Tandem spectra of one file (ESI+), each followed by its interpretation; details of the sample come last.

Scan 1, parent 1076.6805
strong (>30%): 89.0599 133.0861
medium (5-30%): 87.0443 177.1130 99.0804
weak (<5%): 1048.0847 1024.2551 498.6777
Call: Best ion formula, uncertain: C48H102NO24+. Class: Organooxygen compounds. Confidence 0.68. Observed at 385 s.
Fragment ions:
m/z 87.0443 C4H7O2+
m/z 89.0599 C4H9O2+
m/z 99.0804 C6H11O+
m/z 177.1130 C8H17O4+
Possible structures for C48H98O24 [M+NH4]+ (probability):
15% OCCOCCOCCOCCOCCOCCOCCOCCOCCOCCOCCOCCCCOCCOCCOCCOCCOCCOCCOCCOCCOCCOCCOCCO
6% CCC(COCCOCCOCCOCCOCCOCCOCCO)(COCCOCCOCCOCCOCCOCCOCCO)COCCOCCOCCOCCOCCOCCOCCO (in silico)
79% none of these

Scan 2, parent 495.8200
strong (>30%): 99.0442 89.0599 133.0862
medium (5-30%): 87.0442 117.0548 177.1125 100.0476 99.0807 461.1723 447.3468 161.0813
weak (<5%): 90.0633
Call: Small ions: 161.0813 C7H13O4+, 117.0548 C5H9O3+, 99.0807 C6H11O+, 99.0442 C5H7O2+, 89.0599 C4H9O2+, 87.0442 C4H7O2+. Observed at 386 s.

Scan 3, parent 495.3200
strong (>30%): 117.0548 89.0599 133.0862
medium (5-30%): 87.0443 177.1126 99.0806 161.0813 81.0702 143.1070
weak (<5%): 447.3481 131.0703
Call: Small ions: 161.0813 C7H13O4+, 143.1070 C8H15O2+, 117.0548 C5H9O3+, 99.0806 C6H11O+, 89.0599 C4H9O2+, 87.0443 C4H7O2+, 81.0702 C6H9+. Observed at 408 s.

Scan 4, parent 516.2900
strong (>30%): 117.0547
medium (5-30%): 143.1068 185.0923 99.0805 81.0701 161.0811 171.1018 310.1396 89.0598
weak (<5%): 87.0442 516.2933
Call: Small ions: 171.1018 C9H15O3+, 161.0811 C7H13O4+, 143.1068 C8H15O2+, 117.0547 C5H9O3+, 99.0805 C6H11O+, 89.0598 C4H9O2+, 81.0701 C6H9+. Observed at 412 s.

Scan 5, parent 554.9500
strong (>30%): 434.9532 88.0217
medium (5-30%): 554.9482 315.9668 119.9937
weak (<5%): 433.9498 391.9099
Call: Ranked ion formulas (unconfirmed): C15H11N2O17S2+ 0.09. Observed at 432 s.

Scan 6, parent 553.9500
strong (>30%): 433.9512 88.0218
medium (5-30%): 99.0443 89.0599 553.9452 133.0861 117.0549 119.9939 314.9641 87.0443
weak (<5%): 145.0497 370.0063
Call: Small ions: 117.0549 C5H9O3+, 99.0443 C5H7O2+, 89.0599 C4H9O2+, 87.0443 C4H7O2+. Observed at 432 s.

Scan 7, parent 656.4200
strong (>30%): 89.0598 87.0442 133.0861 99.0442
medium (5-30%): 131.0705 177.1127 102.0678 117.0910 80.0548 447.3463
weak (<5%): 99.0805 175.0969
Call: Ranked ion formulas (unconfirmed): C35H62NO8S+ 0.11. Small ions: 131.0705 C6H11O3+, 117.0910 C6H13O2+, 99.0442 C5H7O2+, 89.0598 C4H9O2+, 87.0442 C4H7O2+. Observed at 439 s.

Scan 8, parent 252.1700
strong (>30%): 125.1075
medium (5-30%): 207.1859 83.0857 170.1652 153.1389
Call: Small ions: 170.1652 C9H20N3+, 153.1389 C9H17N2+, 125.1075 C7H13N2+, 83.0857 C6H11+. Observed at 450 s.

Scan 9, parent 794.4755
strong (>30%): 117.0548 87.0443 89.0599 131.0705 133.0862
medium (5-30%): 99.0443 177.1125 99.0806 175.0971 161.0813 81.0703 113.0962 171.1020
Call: Small ions: 171.1020 C9H15O3+, 161.0813 C7H13O4+, 131.0705 C6H11O3+, 117.0548 C5H9O3+, 113.0962 C7H13O+, 99.0806 C6H11O+, 99.0443 C5H7O2+, 89.0599 C4H9O2+, 87.0443 C4H7O2+, 81.0703 C6H9+. Observed at 455 s.

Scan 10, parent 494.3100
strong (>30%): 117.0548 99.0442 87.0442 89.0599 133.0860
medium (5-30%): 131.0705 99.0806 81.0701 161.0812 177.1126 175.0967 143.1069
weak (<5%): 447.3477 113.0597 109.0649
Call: Small ions: 161.0812 C7H13O4+, 143.1069 C8H15O2+, 131.0705 C6H11O3+, 117.0548 C5H9O3+, 99.0806 C6H11O+, 99.0442 C5H7O2+, 89.0599 C4H9O2+, 87.0442 C4H7O2+, 81.0701 C6H9+. Observed at 461 s.

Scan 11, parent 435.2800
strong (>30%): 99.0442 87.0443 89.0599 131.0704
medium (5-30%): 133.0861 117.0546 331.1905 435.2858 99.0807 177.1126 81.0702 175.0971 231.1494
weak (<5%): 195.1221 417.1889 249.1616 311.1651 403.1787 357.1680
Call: Small ions: 131.0704 C6H11O3+, 117.0546 C5H9O3+, 99.0807 C6H11O+, 99.0442 C5H7O2+, 89.0599 C4H9O2+, 87.0443 C4H7O2+, 81.0702 C6H9+. Observed at 473 s.

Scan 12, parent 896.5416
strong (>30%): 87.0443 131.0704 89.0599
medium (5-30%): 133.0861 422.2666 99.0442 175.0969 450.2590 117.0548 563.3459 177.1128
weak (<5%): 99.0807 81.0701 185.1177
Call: Small ions: 131.0704 C6H11O3+, 117.0548 C5H9O3+, 99.0442 C5H7O2+, 89.0599 C4H9O2+, 87.0443 C4H7O2+. Observed at 477 s.

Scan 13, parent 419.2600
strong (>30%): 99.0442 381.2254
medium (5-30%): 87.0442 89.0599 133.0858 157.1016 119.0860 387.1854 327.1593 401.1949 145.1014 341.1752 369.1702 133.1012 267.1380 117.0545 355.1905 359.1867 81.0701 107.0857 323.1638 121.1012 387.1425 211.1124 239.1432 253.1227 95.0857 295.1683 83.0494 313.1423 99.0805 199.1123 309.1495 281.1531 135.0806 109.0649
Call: Small ions: 157.1016 C12H13+, 145.1014 C11H13+, 135.0806 C9H11O+, 121.1012 C9H13+, 119.0860 C9H11+, 117.0545 C5H9O3+, 109.0649 C7H9O+, 107.0857 C8H11+, 99.0805 C6H11O+, 99.0442 C5H7O2+, 95.0857 C7H11+, 89.0599 C4H9O2+, 87.0442 C4H7O2+, 83.0494 C5H7O+, 81.0701 C6H9+. Observed at 488 s.

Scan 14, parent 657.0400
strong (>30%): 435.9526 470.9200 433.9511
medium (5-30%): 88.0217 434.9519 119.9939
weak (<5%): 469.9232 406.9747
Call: Reads as inorganic or metal-containing ion. Confidence 0.65. Observed at 490 s.

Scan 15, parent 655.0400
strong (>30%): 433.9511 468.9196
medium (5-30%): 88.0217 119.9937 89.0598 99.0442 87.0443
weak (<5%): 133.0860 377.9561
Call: Small ions: 99.0442 C5H7O2+, 89.0598 C4H9O2+, 87.0443 C4H7O2+. Observed at 490 s.

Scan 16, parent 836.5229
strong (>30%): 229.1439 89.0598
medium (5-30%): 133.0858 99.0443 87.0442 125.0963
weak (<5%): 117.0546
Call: Ion C38H78NO18+, likely [M+NH4]+ of C38H74O18; structure open. Confidence 0.78. Observed at 495 s.
Fragment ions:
m/z 87.0442 C4H7O2+
m/z 89.0598 C4H9O2+
m/z 99.0443 C5H7O2+
m/z 117.0546 C5H9O3+
m/z 125.0963 C8H13O+
m/z 229.1439 C12H21O4+
Possible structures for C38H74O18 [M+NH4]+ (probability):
14% COC(=O)CCCCCCCC(=O)OCCOCCOCCOCCOCCOCCOCCOCCOCCOCCOCCOCCOCCOCCO (in silico)
4% O=C(O)CCCCCCCCC(=O)OCCOCCOCCOCCOCCOCCOCCOCCOCCOCCOCCOCCOCCOCCO (in silico)
82% none of these

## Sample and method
Source given for the study: environmental samples
Instrument: Q Exactive
Extract: solid-phase extraction (PPL)
Setting: coral reef, Moorea
Material: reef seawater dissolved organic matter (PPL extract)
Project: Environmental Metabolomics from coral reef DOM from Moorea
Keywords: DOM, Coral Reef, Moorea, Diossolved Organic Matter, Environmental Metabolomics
